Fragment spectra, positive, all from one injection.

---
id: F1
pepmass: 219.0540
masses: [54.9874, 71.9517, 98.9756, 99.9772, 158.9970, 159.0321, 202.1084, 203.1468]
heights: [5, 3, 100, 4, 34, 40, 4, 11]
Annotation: Reads as metal adduct ion. (p = 0.60). Observed at 10 s.

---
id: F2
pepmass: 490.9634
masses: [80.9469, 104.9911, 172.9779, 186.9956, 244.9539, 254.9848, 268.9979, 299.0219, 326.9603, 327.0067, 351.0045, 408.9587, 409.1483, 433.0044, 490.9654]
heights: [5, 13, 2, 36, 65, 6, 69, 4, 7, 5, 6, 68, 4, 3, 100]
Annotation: Reads as salt cluster ion (C10H15O10ClNa7+). (p = 0.64). Observed at 24 s.

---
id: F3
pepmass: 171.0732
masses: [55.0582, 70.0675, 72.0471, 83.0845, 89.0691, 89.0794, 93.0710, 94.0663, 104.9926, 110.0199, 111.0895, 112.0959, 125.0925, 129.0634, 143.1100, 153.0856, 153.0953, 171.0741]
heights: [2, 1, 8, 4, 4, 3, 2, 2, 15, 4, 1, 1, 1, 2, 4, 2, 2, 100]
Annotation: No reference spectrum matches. Formula: undetermined. Neutral losses: C2H2O to 129.0634. Fragments with one fitting formula: 94.0663 C6H8N+, 93.0710 C7H9+. Observed at 26 s.

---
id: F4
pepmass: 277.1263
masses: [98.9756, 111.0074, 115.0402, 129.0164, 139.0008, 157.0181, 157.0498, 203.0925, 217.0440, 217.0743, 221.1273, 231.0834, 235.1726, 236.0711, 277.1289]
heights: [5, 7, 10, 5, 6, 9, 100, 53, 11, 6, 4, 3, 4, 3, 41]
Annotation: Likely Triethyl citrate, CCOC(=O)CC(O)(CC(=O)OCC)C(=O)OCC (C12H20O7, [M+H]+). Class: Carboxylic acids and derivatives. (p = 0.72). Observed at 29 s.
Annotated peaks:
  m/z 111.0074 C5H3O3+
  m/z 115.0402 C5H7O3+
  m/z 157.0498 C7H9O4+
  m/z 203.0925 C9H15O5+ (loss of C3H6O2)
  m/z 277.1289 precursor
Chance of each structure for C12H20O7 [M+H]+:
  Triethyl citrate, CCOC(=O)CC(O)(CC(=O)OCC)C(=O)OCC (72%)
  CCOC(=O)C1OC(C)(OCC)OC1C(=O)OCC (5%)
  diethyl 3-hydroxy-3-(2-methoxyacetyl)pentanedioate, CCOC(=O)CC(O)(CC(=O)OCC)C(=O)COC (4%)
  something else (19%)

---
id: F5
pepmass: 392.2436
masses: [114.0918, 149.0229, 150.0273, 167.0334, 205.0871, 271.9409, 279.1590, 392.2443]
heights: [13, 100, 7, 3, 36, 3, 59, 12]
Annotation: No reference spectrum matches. Tentative formulas, best first: C22H34NO5+ 0.73. Assuming C22H34NO5+: peaks explained: 279.1590 C16H23O4+, 205.0871 C12H13O3+, 149.0229 C8H5O3+, 114.0918 C6H12NO+. Observed at 29 s.

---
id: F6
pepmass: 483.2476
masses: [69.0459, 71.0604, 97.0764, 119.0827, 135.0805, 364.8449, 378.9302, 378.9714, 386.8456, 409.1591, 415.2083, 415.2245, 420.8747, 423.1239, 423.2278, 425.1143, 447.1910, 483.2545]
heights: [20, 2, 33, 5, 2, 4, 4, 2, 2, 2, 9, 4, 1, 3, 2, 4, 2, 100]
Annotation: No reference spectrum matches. Formula: undetermined. Fragments with one fitting formula: 97.0764 C5H9N2+, 71.0604 C3H7N2+, 69.0459 C3H5N2+. Observed at 37 s.

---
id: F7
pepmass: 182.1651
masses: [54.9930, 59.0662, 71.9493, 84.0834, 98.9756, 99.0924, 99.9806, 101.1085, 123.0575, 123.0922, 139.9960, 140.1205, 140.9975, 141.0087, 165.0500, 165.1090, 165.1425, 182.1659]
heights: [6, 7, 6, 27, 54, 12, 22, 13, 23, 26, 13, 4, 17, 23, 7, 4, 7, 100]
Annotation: Ion formula probably C10H20N3+. The call may need more than this one scan. Observed at 43 s.

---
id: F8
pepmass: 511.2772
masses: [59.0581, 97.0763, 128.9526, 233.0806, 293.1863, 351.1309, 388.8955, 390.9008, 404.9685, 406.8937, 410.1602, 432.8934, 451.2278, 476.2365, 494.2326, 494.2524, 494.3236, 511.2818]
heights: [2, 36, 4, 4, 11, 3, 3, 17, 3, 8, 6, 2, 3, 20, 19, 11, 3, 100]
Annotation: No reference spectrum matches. Tentative formulas, best first: C24H39N4O8+ 0.14. Neutral losses: NH3 to 494.2524. Fragments with one fitting formula: 97.0763 C5H9N2+. Observed at 45 s.

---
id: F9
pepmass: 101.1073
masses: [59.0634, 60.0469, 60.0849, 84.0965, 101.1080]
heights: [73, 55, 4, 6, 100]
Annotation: Likely formula C5H12N2 ([M+H]+, ion C5H13N2+). Much of the strong signal is not assigned to this ion. Observed at 83 s.

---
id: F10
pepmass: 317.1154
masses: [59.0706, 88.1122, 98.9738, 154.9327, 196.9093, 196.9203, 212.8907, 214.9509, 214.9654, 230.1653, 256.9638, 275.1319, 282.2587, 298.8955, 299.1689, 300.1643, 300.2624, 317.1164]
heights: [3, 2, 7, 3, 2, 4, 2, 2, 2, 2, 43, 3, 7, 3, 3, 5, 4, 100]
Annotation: Ion formula probably C16H22KO4+. Another ion of the same compound would help confirm this. Observed at 103 s.

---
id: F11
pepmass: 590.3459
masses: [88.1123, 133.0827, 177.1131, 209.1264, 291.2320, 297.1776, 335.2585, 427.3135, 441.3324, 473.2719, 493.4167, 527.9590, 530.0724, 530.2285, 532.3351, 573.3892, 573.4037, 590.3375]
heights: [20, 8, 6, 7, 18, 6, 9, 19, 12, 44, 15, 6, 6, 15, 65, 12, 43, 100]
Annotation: Ion formula probably C27H54NNaO9P+. Another ion of the same compound would help confirm this. Observed at 105 s.

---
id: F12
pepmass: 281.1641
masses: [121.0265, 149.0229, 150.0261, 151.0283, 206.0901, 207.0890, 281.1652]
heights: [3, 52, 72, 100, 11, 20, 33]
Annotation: Ion formula probably C16H23O4+. What was isolated is the M+2 isotope of that ion. Observed at 134 s.

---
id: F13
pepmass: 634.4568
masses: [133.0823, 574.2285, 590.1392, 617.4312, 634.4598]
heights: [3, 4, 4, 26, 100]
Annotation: Ion formula probably C39H60N3O4+. (p = 0.64). Observed at 136 s.
Annotated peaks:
  m/z 617.4312 C39H57N2O4+ (loss of NH3)
  m/z 634.4598 precursor

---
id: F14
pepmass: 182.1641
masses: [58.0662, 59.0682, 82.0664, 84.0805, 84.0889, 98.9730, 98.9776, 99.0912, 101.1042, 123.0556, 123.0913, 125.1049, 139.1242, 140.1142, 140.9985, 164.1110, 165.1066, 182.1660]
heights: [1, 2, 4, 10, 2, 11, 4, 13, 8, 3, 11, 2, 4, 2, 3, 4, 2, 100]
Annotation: Likely formula C10H19N3 ([M+H]+, ion C10H20N3+). (p = 0.80). Observed at 176 s.
Annotated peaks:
  m/z 58.0662 C3H8N+
  m/z 82.0664 C5H8N+
  m/z 84.0805 C5H10N+ (loss of C5H10N2)
  m/z 99.0912 C5H11N2+ (loss of C5H9N)
  m/z 123.0913 C7H11N2+ (loss of C3H9N)
  m/z 139.1242 C8H15N2+ (loss of C2H5N)
  m/z 182.1660 precursor

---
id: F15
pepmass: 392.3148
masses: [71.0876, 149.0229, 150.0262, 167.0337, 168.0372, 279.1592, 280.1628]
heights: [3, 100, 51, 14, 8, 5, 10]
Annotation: Ion formula probably C24H42NO3+. The call may need more than this one scan. (p = 0.65). Observed at 210 s.
Annotated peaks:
  m/z 149.0229 C8H5O3+

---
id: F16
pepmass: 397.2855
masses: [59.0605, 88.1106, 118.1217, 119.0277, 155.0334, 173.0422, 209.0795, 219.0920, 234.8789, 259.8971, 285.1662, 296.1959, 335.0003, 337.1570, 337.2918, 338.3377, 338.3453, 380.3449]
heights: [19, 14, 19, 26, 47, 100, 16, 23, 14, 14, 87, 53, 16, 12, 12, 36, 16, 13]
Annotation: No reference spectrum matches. Formula: undetermined. Fragments with one fitting formula: 118.1217 C6H16NO+, 59.0605 C2H7N2+. Observed at 235 s.

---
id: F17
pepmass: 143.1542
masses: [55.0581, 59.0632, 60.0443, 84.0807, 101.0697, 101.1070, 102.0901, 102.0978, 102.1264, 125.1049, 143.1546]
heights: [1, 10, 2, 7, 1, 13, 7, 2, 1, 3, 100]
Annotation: Likely formula C8H18N2 ([M+H]+, ion C8H19N2+). Observed at 246 s.

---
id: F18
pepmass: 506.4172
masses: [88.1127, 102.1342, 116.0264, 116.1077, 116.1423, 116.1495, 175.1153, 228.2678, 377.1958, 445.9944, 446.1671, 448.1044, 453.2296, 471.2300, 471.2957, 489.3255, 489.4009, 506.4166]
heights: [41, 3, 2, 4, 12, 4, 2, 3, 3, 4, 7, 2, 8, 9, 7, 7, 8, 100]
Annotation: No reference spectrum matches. Tentative formulas, best first: C31H56NO4+ 0.08. Fragments with one fitting formula: 116.1423 C7H18N+, 116.1077 C6H14NO+, 88.1127 C5H14N+. Observed at 256 s.

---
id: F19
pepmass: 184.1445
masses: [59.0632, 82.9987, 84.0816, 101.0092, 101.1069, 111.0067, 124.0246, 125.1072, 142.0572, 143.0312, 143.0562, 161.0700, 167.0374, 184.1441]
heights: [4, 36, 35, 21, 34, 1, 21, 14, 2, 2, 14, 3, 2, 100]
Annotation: Ion formula probably C9H18N3O+. The call may need more than this one scan. Observed at 266 s.

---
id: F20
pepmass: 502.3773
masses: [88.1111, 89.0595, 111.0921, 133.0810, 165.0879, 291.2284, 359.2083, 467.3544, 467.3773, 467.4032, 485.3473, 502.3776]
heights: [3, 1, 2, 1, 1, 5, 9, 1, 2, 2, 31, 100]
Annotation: [M+NH4]+ of C27H48O7; a weak lead is CCCCCCC(C)(C)c1ccc(OCCOCCOCCOCCOCCOCCO)cc1 or something close to it. Class: Benzene and substituted derivatives. (p = 0.51). Observed at 302 s.
Annotated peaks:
  m/z 359.2083 C18H31O7+
  m/z 485.3473 C27H49O7+ (loss of NH3)
  m/z 502.3776 precursor
Chance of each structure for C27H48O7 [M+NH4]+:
  CCCCCCC(C)(C)c1ccc(OCCOCCOCCOCCOCCOCCO)cc1 (36%)
  CCCCCCCCCc1ccc(OCCOCCOCCOCCOCCOCCO)cc1 (13%)
  CCC(C)CCC(CC)c1ccc(OCCOCCOCCOCCOCCOCCO)cc1 (4%)
  something else (47%)

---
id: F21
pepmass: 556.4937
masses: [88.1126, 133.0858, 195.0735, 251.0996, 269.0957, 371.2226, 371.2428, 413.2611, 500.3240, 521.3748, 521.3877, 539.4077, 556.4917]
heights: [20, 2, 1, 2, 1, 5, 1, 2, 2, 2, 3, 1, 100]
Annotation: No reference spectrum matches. Tentative formulas, best first: C33H66NO5+ 0.12. Fragments with one fitting formula: 88.1126 C5H14N+. Observed at 342 s.

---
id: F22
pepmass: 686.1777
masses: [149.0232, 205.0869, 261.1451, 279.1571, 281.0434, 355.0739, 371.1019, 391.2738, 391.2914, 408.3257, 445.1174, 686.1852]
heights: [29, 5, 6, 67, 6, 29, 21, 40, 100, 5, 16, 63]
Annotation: Reads as siloxane background ion. This scan alone may not settle the call. (p = 0.89). Observed at 348 s.

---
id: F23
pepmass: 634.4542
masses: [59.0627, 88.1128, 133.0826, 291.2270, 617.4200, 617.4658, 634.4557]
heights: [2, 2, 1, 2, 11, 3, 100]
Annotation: Ion formula probably C33H64NO10+. The call may need more than this one scan. Observed at 356 s.

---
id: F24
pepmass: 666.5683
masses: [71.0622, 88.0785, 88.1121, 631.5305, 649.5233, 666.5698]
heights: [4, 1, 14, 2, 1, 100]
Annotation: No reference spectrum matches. Tentative formulas, best first: C40H76NO6+ 0.21. Neutral losses: H2O + NH3 to 631.5305. Fragments with one fitting formula: 88.1121 C5H14N+. Observed at 383 s.

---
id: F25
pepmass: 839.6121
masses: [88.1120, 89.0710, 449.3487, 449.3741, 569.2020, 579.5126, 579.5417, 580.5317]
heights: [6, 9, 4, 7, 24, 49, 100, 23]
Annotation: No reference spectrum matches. Formula: undetermined. Fragments with one fitting formula: 89.0710 C3H9N2O+, 88.1120 C5H14N+. Observed at 384 s.

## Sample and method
Species: Mus musculus
Study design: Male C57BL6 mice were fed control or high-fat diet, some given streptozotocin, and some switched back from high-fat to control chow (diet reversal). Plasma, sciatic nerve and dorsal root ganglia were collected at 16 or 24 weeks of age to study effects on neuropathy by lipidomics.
Run type: standard
Material: lipid standards
Strain: C57BL/6
Study: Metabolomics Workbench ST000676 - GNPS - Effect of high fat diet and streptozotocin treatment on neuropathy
